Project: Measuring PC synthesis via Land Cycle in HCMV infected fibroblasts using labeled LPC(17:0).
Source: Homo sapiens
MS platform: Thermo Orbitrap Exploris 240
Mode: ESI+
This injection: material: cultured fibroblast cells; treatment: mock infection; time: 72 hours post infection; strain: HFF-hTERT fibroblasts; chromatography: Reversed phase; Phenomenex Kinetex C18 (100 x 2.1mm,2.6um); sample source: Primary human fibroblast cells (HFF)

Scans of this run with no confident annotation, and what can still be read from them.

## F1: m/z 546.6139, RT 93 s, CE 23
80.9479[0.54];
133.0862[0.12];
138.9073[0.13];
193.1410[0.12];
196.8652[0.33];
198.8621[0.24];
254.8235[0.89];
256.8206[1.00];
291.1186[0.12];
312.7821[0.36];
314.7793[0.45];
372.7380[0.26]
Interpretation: Reads as inorganic or metal-containing ion. Confidence 0.80.

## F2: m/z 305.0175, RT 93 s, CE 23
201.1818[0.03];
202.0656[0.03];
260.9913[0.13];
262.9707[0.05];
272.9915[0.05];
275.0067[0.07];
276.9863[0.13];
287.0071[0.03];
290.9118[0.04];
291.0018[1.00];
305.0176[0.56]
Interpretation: Reads as metal adduct ion. Confidence 0.82.

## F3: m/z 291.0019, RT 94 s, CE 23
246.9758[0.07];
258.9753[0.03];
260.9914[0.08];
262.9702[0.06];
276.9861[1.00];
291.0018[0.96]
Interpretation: Reads as inorganic or metal-containing ion. Confidence 0.80.

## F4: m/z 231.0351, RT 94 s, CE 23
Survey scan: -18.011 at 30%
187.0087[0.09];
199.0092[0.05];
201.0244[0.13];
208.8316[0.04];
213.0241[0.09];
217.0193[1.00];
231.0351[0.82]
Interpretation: Reads as metal adduct ion. Confidence 0.51.

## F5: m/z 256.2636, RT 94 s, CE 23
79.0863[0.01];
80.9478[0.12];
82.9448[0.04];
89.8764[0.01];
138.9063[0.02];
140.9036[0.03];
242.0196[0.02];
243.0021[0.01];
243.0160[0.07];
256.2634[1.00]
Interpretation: Ion formula probably C16H34NO+. This ion alone may not settle the call. The spectrum may be mixed.

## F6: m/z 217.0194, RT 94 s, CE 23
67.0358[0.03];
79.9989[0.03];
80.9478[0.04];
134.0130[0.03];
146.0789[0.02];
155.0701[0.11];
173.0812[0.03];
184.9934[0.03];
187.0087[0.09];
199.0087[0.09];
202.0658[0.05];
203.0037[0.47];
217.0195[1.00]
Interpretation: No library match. Ranked ion formulas (unconfirmed): C8H10ClN2OS+, score 0.43. Losses from the precursor: H2O to 199.0087, CH2O to 187.0087.

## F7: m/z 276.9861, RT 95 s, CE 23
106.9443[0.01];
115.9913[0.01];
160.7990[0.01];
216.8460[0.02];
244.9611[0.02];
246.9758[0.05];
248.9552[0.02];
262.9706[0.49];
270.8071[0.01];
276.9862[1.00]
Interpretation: Reads as inorganic or metal-containing ion. Confidence 0.80.

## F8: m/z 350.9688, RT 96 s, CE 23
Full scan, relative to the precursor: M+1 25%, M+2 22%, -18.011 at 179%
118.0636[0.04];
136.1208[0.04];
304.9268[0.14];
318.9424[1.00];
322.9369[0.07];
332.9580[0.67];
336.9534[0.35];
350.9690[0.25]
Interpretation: Reads as inorganic or metal-containing ion. Confidence 0.80.

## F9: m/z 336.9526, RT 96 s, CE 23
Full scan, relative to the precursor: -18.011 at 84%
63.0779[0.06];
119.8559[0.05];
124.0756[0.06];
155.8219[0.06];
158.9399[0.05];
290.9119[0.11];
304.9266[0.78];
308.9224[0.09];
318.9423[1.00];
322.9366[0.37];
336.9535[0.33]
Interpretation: Reads as inorganic or metal-containing ion. Confidence 0.80.

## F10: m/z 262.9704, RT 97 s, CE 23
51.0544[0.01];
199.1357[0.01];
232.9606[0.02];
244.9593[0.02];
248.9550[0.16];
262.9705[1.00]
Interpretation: Reads as inorganic or metal-containing ion. A better scan would help confirm this. Confidence 0.78.

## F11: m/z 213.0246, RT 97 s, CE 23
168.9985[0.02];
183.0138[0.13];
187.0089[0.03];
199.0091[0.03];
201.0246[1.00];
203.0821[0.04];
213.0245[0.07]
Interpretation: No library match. Ranked ion formulas (unconfirmed): C6H13O4S2+, score 0.55; C9H10ClN2S+, score 0.31. Top candidate: [M+H]+ of C6H12O4S2. Losses from the precursor: CH2O to 183.0138.

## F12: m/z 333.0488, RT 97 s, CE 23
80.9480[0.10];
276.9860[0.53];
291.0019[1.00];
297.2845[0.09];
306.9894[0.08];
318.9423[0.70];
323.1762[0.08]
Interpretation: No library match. No confident formula. Losses from the precursor: C3H6 to 291.0019, C4H8 to 276.9860. The spectrum may be mixed.

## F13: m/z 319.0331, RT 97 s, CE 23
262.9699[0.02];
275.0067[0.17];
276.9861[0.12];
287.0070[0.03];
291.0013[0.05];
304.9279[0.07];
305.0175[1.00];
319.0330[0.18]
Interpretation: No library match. Ranked ion formulas (unconfirmed): C8H15O11S+, score 0.85; C16H16BrO2+, score 0.12. Under C8H15O11S+: peaks explained: 305.0175 C7H13O11S+, 291.0013 C6H11O11S+, 276.9861 C5H9O11S+, 275.0067 C6H11O10S+. Losses from the precursor: C3H6 to 276.9861.

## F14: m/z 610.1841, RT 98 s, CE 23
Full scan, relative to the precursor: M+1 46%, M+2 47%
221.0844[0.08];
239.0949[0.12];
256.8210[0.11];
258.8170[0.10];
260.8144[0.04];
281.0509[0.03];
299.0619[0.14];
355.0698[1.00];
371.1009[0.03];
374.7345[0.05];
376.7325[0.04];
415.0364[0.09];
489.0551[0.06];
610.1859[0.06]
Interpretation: Reads as siloxane background ion. Confidence 0.95.

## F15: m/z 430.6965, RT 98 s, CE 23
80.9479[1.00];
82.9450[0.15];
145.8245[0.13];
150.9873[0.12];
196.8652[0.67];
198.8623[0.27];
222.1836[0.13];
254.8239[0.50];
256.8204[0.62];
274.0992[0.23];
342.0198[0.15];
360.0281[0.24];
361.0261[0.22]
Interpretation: Reads as inorganic or metal-containing ion. Confidence 0.80.

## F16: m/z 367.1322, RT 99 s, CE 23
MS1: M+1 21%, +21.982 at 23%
64.9003[0.11];
90.0551[0.16] (C3H8NO2+);
160.0426[1.00] (C6H10NO2S+ (piece *C1NC(C(=O)O)C(C)(C)S1));
208.0965[0.19] (C11H14NO3+ (piece *C(NC(=O)Cc1ccccc1)C(=O)OC));
228.9334[0.14];
265.0696[0.14];
334.9556[0.52];
335.1066[0.44] (C16H19N2O4S+ loss of CH4O);
352.9668[0.14];
367.1327[0.26] (precursor)
Interpretation: Likely COC(=O)C(NC(=O)Cc1ccccc1)C1NC(C(=O)O)C(C)(C)S1 (C17H22N2O5S, [M+H]+). Confidence 0.73.
Possible structures for C17H22N2O5S [M+H]+ (probability): COC(=O)C(NC(=O)Cc1ccccc1)C1NC(C(=O)O)C(C)(C)S1, p=73% | none of these, p=27%

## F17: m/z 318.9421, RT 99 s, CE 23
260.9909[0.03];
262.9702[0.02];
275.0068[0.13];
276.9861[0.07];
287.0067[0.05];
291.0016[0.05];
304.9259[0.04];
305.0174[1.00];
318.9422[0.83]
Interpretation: Reads as inorganic or metal-containing ion. A better scan would help confirm this. Confidence 0.78. The spectrum may be mixed.

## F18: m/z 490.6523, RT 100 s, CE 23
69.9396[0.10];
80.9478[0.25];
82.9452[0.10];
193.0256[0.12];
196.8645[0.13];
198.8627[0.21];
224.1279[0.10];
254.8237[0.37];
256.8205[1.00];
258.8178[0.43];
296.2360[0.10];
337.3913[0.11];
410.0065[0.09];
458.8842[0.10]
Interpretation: Reads as inorganic or metal-containing ion. Confidence 0.80.

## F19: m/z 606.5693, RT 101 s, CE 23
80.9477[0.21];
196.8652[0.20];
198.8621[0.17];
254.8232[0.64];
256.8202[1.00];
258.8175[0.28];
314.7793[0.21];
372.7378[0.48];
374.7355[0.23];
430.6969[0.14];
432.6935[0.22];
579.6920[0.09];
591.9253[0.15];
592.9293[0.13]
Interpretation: Reads as inorganic or metal-containing ion. Confidence 0.80.

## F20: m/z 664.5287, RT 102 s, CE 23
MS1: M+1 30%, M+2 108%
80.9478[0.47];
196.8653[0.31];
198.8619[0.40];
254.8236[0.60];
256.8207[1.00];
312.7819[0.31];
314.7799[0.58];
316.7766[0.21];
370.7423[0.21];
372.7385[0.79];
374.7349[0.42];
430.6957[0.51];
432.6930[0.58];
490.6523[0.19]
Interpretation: Reads as inorganic or metal-containing ion. Confidence 0.80.

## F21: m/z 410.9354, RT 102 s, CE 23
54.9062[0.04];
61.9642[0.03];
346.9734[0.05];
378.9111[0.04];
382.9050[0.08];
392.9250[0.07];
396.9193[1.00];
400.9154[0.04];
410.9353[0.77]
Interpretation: Reads as inorganic or metal-containing ion. Confidence 0.80.

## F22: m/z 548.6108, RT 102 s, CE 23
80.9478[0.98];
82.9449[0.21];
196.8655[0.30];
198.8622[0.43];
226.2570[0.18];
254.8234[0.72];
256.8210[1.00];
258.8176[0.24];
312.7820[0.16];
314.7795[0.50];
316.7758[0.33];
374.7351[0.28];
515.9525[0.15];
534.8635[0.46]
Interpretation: Reads as inorganic or metal-containing ion. Confidence 0.80. The spectrum may be mixed.

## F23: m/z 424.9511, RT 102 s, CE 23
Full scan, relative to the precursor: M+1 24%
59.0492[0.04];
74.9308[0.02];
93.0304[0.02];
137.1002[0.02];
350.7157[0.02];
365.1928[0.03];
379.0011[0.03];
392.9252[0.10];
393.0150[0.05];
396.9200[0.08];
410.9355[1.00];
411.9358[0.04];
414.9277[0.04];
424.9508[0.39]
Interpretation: Reads as inorganic or metal-containing ion. Confidence 0.80.

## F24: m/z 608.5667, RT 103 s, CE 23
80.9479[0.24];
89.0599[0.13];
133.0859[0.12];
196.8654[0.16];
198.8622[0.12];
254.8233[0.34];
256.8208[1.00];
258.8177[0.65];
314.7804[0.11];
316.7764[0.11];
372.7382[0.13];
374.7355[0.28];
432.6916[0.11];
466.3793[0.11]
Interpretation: Reads as inorganic or metal-containing ion. Confidence 0.80.

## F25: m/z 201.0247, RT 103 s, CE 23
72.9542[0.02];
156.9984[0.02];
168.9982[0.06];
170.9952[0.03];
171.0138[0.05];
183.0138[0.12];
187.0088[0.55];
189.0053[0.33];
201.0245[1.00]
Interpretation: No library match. No confident formula. Losses from the precursor: H2O to 183.0138, CH4O to 168.9982.

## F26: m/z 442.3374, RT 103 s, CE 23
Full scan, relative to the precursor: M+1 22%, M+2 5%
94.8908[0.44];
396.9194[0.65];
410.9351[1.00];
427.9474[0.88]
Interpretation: Ion formula probably C21H48NO8+. A better scan would help confirm this. Much of the strong signal is not assigned to this ion.

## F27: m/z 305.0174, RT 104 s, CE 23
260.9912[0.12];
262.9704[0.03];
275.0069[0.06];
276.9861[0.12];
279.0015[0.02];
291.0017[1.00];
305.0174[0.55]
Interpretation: Reads as metal adduct ion. Confidence 0.82.

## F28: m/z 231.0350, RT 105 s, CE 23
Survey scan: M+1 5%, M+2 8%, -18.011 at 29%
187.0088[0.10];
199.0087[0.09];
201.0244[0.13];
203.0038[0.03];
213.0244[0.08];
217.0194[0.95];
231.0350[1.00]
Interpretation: Reads as metal adduct ion. Confidence 0.51.

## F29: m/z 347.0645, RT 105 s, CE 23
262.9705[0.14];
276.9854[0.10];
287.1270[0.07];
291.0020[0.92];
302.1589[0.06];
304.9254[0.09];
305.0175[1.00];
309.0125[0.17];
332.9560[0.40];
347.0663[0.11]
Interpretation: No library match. No confident formula. Losses from the precursor: C3H6 to 305.0175, C4H8 to 291.0020.
